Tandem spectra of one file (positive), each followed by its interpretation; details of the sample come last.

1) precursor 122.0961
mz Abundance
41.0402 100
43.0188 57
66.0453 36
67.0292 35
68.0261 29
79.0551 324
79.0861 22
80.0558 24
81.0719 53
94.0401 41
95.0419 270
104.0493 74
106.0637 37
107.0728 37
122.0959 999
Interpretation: Ion C8H12N+, likely [M+H]+ of C8H11N; structure open.

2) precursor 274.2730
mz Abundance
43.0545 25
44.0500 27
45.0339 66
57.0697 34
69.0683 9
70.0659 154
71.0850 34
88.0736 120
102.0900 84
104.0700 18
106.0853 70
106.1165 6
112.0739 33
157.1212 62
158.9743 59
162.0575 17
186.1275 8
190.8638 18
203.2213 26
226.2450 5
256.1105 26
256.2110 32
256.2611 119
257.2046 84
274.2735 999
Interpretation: [M+H]+ of C16H35NO2; a weak lead is Lauryldiethanolamine, CCCCCCCCCCCCN(CCO)CCO or something close to it.

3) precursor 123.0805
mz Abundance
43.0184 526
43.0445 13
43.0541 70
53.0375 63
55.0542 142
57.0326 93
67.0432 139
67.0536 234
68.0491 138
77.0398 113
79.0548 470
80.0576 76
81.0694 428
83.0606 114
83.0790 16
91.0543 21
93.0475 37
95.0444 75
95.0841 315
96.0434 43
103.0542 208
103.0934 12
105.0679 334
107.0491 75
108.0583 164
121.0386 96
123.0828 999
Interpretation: Precursor loses C2H2O to 81.0694, C2H6O to 77.0398. Small ions: 81.0694 C6H9+, 79.0548 C6H7+, 67.0536 C5H7+, 55.0542 C4H7+, 43.0184 C2H3O+. No confident formula. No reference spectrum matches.

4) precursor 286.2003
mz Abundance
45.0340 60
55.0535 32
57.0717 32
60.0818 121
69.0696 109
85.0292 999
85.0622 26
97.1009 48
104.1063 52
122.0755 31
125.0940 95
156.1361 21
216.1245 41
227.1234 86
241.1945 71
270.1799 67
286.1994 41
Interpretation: Best ion formula, uncertain: C15H28NO4+. This spectrum alone may not be enough to confirm it.

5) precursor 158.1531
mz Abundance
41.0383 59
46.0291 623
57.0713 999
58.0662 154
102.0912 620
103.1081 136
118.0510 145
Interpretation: Precursor loses C4H8 to 102.0912. Best ion formula, uncertain: C9H20NO+. This spectrum alone may not be enough to confirm it.

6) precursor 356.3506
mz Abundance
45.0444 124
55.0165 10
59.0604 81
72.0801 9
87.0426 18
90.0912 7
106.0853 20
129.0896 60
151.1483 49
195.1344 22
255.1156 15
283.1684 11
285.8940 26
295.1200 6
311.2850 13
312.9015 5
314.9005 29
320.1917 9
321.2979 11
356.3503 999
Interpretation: Small ions: 151.1483 C11H19+, 106.0853 C4H12NO2+, 90.0912 C4H12NO+, 72.0801 C4H10N+, 59.0604 C2H7N2+. No confident formula. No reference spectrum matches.

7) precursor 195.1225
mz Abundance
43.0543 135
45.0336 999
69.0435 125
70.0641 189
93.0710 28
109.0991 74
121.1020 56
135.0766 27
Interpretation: Small ions: 121.1020 C9H13+, 70.0641 C4H8N+, 69.0435 C3H5N2+, 45.0336 C2H5O+, 43.0543 C3H7+. No confident formula. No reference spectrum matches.

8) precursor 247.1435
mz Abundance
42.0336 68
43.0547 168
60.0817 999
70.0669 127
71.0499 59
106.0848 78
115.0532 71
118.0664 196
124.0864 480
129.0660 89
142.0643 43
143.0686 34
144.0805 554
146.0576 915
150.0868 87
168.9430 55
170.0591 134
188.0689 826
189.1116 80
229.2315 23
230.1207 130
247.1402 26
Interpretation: Best ion formula, uncertain: C14H19N2O2+. This spectrum alone may not be enough to confirm it.

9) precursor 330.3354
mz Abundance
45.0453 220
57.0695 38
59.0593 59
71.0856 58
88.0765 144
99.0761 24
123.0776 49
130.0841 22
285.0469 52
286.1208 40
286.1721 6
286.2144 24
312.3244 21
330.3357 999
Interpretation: Small ions: 88.0765 C4H10NO+, 71.0856 C5H11+, 59.0593 C2H7N2+, 57.0695 C4H9+. No confident formula. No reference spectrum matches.

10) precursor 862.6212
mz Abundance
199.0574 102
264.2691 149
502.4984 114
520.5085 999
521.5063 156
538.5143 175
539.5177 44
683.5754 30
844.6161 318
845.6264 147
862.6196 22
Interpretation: Precursor loses C12H20O10 to 538.5143. A weak lead: Hex2Cer 34:1;O2, C46H87NO13, [M+H]+.

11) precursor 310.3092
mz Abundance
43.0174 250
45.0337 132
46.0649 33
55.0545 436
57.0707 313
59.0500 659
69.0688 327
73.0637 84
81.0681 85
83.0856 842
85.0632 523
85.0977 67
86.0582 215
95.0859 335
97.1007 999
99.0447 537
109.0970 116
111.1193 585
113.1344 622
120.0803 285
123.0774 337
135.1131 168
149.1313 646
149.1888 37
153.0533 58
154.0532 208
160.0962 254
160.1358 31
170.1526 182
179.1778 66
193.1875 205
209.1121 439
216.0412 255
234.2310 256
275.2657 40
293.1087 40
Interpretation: Ion C20H40NO+, likely [M+H]+ of C20H39NO; structure open.

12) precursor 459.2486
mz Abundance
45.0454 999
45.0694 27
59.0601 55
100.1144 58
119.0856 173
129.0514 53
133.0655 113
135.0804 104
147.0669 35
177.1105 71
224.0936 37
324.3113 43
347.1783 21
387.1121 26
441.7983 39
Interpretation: Small ions: 119.0856 C9H11+, 59.0601 C2H7N2+. No confident formula. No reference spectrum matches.

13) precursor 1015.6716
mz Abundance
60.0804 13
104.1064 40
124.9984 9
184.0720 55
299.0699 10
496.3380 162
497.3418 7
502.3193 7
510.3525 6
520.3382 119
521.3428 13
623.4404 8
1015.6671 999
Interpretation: Small ions: 104.1064 C5H14NO+, 60.0804 C3H10N+. No confident formula. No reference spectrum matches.

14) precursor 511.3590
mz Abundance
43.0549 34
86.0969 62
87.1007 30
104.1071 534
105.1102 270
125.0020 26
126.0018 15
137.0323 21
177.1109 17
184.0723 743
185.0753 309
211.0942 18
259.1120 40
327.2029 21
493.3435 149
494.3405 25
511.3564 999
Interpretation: Small ions: 104.1071 C5H14NO+, 86.0969 C5H12N+. No confident formula. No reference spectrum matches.

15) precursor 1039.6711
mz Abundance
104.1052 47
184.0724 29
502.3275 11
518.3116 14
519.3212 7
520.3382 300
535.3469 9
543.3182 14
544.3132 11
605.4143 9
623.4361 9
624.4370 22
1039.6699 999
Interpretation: The ion is C52H101N2O14P2+. This ion alone may not settle the call.

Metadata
Organism: Homo sapiens
Instrument: 6545 Q-TOF LC/MS
Dataset: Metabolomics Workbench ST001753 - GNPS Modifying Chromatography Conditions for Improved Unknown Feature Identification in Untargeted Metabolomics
